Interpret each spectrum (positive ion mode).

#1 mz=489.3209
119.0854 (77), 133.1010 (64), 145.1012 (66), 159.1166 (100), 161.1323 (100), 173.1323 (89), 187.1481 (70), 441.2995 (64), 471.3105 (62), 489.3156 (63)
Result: Mass differences fit H2O to 471.3105. Fragments with one fitting formula: 173.1323 C13H17+, 161.1323 C12H17+, 159.1166 C12H15+, 145.1012 C11H13+, 133.1010 C10H13+, 119.0854 C9H11+. Elutes at 4.6 min.

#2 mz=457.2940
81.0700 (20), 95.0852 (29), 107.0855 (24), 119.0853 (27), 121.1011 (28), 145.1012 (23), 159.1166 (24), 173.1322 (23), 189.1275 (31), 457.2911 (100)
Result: Fragments with one fitting formula: 173.1322 C13H17+, 159.1166 C12H15+, 145.1012 C11H13+, 121.1011 C9H13+, 119.0853 C9H11+, 107.0855 C8H11+, 95.0852 C7H11+, 81.0700 C6H9+. Elutes at 4.6 min.

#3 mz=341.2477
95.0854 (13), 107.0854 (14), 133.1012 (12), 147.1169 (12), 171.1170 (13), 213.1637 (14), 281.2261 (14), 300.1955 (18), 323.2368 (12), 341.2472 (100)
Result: Mass differences fit H2O to 323.2368, C2H4O2 to 281.2261. Ion C23H33O2+, likely [M+H-2H2O]+ of C23H36O4; structure open. (p = 0.90). Elutes at 4.6 min.
Candidates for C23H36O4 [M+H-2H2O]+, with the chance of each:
CC(CC(=O)O)C1CCC2C3C=CC4CC(O)CCC4(C)C3CC(O)C12C (8%)
CC(CC(=O)O)C1C=CC2C3C(O)CC4CC(O)CCC4(C)C3CCC12C (in silico) (5%)
not listed (87%)

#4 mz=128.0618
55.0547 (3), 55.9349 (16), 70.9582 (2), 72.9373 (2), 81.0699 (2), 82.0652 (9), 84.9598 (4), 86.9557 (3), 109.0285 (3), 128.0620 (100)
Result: Unassigned. Elutes at 4.6 min.

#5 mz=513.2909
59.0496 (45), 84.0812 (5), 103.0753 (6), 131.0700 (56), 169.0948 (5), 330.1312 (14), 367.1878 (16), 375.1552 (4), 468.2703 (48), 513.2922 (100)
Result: Mass differences fit CH3NO to 468.2703. Ion formula probably C27H42N2NaO6+. This ion alone may not settle the call. (p = 0.71). Elutes at 4.6 min.

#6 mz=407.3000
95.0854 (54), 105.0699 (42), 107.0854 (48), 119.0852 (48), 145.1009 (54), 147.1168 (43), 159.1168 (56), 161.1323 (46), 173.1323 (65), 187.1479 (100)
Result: Fragments with one fitting formula: 173.1323 C13H17+, 161.1323 C12H17+, 159.1168 C12H15+, 147.1168 C11H15+, 145.1009 C11H13+, 119.0852 C9H11+, 107.0854 C8H11+, 95.0854 C7H11+. Tentative formulas, best first: C21H43O7+ (score 0.79, explains 95%). The first would be C21H42O7 as [M+H]+. Elutes at 4.7 min.

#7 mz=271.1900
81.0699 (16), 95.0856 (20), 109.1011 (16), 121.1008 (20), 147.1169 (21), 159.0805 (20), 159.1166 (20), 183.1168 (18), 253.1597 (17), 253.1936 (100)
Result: Fragments with one fitting formula: 121.1008 C9H13+, 109.1011 C8H13+, 95.0856 C7H11+, 81.0699 C6H9+. Elutes at 4.7 min.

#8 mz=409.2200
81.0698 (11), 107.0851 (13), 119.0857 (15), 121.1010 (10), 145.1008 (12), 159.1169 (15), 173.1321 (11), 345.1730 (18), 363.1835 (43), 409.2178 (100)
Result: Fragments with one fitting formula: 173.1321 C13H17+, 159.1169 C12H15+, 145.1008 C11H13+, 121.1010 C9H13+, 119.0857 C9H11+, 107.0851 C8H11+, 81.0698 C6H9+. Elutes at 4.7 min.

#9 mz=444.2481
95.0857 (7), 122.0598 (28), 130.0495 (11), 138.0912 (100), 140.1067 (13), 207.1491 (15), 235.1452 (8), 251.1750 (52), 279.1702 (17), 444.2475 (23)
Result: Fragments with one fitting formula: 138.0912 C8H12NO+, 130.0495 C5H8NO3+, 95.0857 C7H11+. Tentative formulas, best first: C24H34N3O5+ (score 0.43, explains 93%). Elutes at 4.7 min.

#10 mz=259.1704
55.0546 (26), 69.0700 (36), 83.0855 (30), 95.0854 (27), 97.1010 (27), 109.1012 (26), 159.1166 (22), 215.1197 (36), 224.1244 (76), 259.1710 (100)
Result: Fragments with one fitting formula: 159.1166 C12H15+, 109.1012 C8H13+, 97.1010 C7H13+, 95.0854 C7H11+, 83.0855 C6H11+, 69.0700 C5H9+, 55.0546 C4H7+. Elutes at 4.7 min.

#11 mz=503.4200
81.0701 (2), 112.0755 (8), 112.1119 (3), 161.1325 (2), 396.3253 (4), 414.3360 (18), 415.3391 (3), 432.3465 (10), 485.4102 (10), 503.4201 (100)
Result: Mass differences fit H2O to 485.4102. [M+H]+ of C31H54N2O3; a weak lead is CC(CCC(=O)NCCCN1CCCC1)C1CCC2C3C(O)CC4CC(O)CCC4(C)C3CCC12C or something close to it. (p = 0.52). Elutes at 4.7 min.
Candidates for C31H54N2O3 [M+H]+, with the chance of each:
CC(CCC(=O)NCCCN1CCCC1)C1CCC2C3C(O)CC4CC(O)CCC4(C)C3CCC12C (10%)
CC(CCC(=O)NCCCN1CCCC1)C1CCC2C3CCC4CC(O)CCC4(C)C3CC(O)C12C (in silico) (3%)
not listed (87%)

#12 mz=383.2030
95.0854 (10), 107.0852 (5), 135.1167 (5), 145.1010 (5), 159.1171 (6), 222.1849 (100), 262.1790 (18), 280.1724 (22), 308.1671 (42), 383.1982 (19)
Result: Fragments with one fitting formula: 159.1171 C12H15+, 145.1010 C11H13+, 135.1167 C10H15+, 107.0852 C8H11+, 95.0854 C7H11+. Elutes at 4.8 min.

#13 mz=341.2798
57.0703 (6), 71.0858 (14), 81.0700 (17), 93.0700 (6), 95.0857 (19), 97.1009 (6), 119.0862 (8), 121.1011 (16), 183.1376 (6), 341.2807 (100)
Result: Ion formula probably C19H37N2O3+. A better scan would help confirm this. (p = 0.85). Elutes at 4.8 min.

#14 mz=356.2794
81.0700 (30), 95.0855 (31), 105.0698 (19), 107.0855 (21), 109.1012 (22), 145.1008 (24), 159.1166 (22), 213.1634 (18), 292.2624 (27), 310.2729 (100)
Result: Ion C20H38NO4+, likely [M+H]+ of C20H37NO4; structure open. A better scan would help confirm this. (p = 0.87). Elutes at 4.8 min.
Candidates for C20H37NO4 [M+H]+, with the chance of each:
18-(carboxymethylamino)octadec-9-enoic acid, O=C(O)CCCCCCCC=CCCCCCCCCNCC(=O)O (6%)
NC(CCCCCCCCC=CCCCCCCCC(=O)O)C(=O)O (in silico) (5%)
not listed (89%)

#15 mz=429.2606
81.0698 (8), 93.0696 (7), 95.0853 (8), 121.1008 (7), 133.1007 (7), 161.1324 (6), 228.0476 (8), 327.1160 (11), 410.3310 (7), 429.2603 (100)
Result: Ion formula probably C24H38NaO5+. (p = 0.62). Elutes at 4.8 min.

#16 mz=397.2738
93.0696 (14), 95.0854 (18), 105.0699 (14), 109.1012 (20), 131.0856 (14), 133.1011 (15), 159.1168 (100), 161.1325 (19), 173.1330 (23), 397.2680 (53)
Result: Fragments with one fitting formula: 173.1330 C13H17+, 161.1325 C12H17+, 159.1168 C12H15+, 133.1011 C10H13+, 131.0856 C10H11+, 109.1012 C8H13+, 95.0854 C7H11+, 93.0696 C7H9+. Tentative formulas, best first: C26H37O3+ (score 0.89, explains 97%). Elutes at 4.8 min.

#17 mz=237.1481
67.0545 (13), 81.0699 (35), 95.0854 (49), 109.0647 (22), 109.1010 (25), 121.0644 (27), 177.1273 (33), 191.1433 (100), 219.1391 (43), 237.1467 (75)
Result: Mass differences fit CH2O2 to 191.1433, C2H4O2 to 177.1273. Fragments with one fitting formula: 109.1010 C8H13+, 109.0647 C7H9O+, 95.0854 C7H11+, 81.0699 C6H9+, 67.0545 C5H7+. Elutes at 4.9 min.

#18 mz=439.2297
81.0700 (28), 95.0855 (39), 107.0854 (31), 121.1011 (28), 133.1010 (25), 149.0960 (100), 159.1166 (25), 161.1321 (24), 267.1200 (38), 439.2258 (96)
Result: Fragments with one fitting formula: 161.1321 C12H17+, 159.1166 C12H15+, 149.0960 C10H13O+, 133.1010 C10H13+, 121.1011 C9H13+, 107.0854 C8H11+, 95.0855 C7H11+, 81.0700 C6H9+. Tentative formulas, best first: C27H35O3S+ (score 0.23, explains 100%); C21H36NaO8+ (score 0.10, explains 100%). Elutes at 4.9 min.

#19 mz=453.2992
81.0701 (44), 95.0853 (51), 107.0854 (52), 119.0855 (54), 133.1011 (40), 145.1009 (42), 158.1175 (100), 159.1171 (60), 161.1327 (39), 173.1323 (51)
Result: Fragments with one fitting formula: 173.1323 C13H17+, 159.1171 C12H15+, 158.1175 C8H16NO2+, 145.1009 C11H13+, 119.0855 C9H11+, 107.0854 C8H11+, 95.0853 C7H11+, 81.0701 C6H9+. Elutes at 4.9 min.

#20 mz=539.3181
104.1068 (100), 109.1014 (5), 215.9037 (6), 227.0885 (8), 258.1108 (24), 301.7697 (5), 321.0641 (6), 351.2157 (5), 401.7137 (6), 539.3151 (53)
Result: Fragments with one fitting formula: 109.1014 C8H13+, 104.1068 C5H14NO+. Elutes at 4.9 min.

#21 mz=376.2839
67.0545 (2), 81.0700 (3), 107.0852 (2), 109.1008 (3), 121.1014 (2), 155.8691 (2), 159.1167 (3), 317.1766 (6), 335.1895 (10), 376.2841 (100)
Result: Ion formula probably C23H38NO3+. Elutes at 4.9 min.

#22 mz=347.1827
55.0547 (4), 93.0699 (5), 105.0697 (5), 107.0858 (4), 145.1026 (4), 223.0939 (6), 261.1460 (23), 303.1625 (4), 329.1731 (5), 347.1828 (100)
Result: Mass differences fit H2O to 329.1731. Ion formula probably C18H28NaO5+. (p = 0.74). Elutes at 4.9 min.

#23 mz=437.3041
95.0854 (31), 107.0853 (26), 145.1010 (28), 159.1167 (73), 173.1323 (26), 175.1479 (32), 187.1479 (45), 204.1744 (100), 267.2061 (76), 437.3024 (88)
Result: Ion formula probably C29H41O3+. This ion alone may not settle the call. (p = 0.87). Elutes at 4.9 min.

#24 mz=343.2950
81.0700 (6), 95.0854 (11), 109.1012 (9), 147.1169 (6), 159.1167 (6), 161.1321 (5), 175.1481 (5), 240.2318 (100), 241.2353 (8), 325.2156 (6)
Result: Ion formula C19H39N2O3+; adduct and structure open. A better scan would help confirm this. (p = 0.95). Elutes at 4.9 min.

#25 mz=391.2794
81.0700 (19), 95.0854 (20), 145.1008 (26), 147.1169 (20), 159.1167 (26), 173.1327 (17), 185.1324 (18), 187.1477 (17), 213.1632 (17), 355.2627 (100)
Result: Fragments with one fitting formula: 173.1327 C13H17+, 159.1167 C12H15+, 147.1169 C11H15+, 145.1008 C11H13+, 95.0854 C7H11+, 81.0700 C6H9+. Elutes at 5.0 min.

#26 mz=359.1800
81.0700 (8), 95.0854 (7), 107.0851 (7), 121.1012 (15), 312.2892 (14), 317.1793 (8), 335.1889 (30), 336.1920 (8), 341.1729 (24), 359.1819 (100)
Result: Ion C19H28NaO5+, likely [M+Na]+ of C19H28O5; structure open. (p = 0.85). Elutes at 5.0 min.

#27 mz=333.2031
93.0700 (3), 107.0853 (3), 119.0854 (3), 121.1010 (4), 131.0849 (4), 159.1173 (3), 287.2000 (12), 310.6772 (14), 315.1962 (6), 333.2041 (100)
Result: Fragments with one fitting formula: 131.0849 C10H11+, 121.1010 C9H13+, 119.0854 C9H11+, 107.0853 C8H11+, 93.0700 C7H9+. Elutes at 5.0 min.

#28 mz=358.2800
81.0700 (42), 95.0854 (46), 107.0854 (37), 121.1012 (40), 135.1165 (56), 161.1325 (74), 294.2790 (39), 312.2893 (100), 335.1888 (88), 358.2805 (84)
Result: Ion formula C24H37O2+; adduct and structure open. The selected precursor is its M+1 isotope peak. (p = 0.92). Elutes at 5.0 min.

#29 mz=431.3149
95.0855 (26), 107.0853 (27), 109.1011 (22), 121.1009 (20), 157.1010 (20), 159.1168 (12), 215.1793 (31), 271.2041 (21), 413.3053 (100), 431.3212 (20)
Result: Mass differences fit H2O to 413.3053. Likely CC(CCCC(CO)C(=O)O)C1CCC2C3C(O)CC4CC(O)CCC4(C)C3CC(O)C12C or a close isomer (C27H46O6, [M+H-2H2O]+). Class: Steroids and steroid derivatives. (p = 0.86). Elutes at 5.0 min.
Candidates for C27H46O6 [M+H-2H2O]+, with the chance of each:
CC(CCCC(CO)C(=O)O)C1CCC2C3C(O)CC4CC(O)CCC4(C)C3CC(O)C12C (31%)
CC(CCC(O)C(C)C(=O)O)C1CCC2C3C(O)CC4CC(O)CCC4(C)C3CC(O)C12C (7%)
CC(CC(O)CC(C)C1CCC2C3C(O)CC4CC(O)CCC4(C)C3CC(O)C12C)C(=O)O (4%)
not listed (58%)

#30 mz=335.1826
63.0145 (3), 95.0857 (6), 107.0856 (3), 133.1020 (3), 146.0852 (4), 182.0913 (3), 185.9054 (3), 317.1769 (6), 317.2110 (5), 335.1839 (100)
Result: Ion formula probably C17H28NaO5+. A better scan would help confirm this. Elutes at 5.0 min.

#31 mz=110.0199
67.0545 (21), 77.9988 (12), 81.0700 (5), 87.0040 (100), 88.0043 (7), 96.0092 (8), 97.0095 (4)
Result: Unknown. Elutes at 5.1 min.

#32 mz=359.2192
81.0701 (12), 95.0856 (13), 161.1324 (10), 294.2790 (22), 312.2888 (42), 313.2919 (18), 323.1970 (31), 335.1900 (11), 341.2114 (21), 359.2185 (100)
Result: Fragments with one fitting formula: 161.1324 C12H17+, 95.0856 C7H11+, 81.0701 C6H9+. Elutes at 5.1 min.

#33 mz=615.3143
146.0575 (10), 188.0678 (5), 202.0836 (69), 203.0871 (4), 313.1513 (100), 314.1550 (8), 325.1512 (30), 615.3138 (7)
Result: Likely Urobilinogen, CCC1=C(C)C(Cc2[nH]c(Cc3[nH]c(CC4NC(=O)C(C)=C4CC)c(C)c3CCC(=O)O)c(CCC(=O)O)c2C)NC1=O (C33H44N4O6, [M+Na]+). Class: Tetrapyrroles and derivatives. (p = 0.74). Elutes at 5.1 min.
Candidates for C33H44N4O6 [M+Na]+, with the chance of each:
Urobilinogen, CCC1=C(C)C(Cc2[nH]c(Cc3[nH]c(CC4NC(=O)C(C)=C4CC)c(C)c3CCC(=O)O)c(CCC(=O)O)c2C)NC1=O (74%)
CCC1=C(C)C(Cc2[nH]c(Cc3[nH]c(CC4NC(=O)C(CC)=C4C)c(C)c3CCC(=O)O)c(CCC(=O)O)c2C)NC1=O (8%)
not listed (18%)

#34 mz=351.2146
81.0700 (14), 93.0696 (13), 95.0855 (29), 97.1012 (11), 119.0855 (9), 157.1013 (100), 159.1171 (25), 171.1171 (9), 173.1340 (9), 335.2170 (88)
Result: Ion formula probably C20H31O5+. A better scan would help confirm this. (p = 0.75). Elutes at 5.1 min.

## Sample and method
Source: Mus musculus
Acquired on: Q Exactive
Sample: sleep: ad libitum; latitude and longitude as deposited: 42.06 N, 87.67 W; extract: methanol-water (1:1); method: C18 reverse phase, positive mode, Q Exactive; strain: C57BL/6N; time: pre sleep deprivation; material: stool; treatment: BBS (control)
Title: ONR Primary - Stool
Accession: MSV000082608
